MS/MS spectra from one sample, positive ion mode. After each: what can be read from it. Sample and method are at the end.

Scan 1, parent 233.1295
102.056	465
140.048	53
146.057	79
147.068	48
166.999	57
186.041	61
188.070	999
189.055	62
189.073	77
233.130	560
By mass alone: 102.056 C4H8NO2+. Formula candidates: C13H17N2O2+ 0.52. If right, neutral C13H16N2O2, [M+H]+. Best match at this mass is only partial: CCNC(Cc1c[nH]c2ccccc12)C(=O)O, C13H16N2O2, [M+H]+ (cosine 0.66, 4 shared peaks). Eluted at 1.3 min.

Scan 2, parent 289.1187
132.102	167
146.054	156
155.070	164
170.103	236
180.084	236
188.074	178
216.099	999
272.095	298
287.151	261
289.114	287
Likely formula C15H16N2O4 ([M+H]+, ion C15H17N2O4+). Some main peaks are unassigned, so the spectrum may be mixed. Eluted at 2.3 min.

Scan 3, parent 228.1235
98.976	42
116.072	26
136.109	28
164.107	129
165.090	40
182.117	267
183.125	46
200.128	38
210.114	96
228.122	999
Precursor loses H2O to 210.114, CO to 200.128, CH2O2 to 182.117, CH2O2 + H2O to 164.107. Likely formula C11H17NO4 ([M+H]+, ion C11H18NO4+). Eluted at 0.7 min.
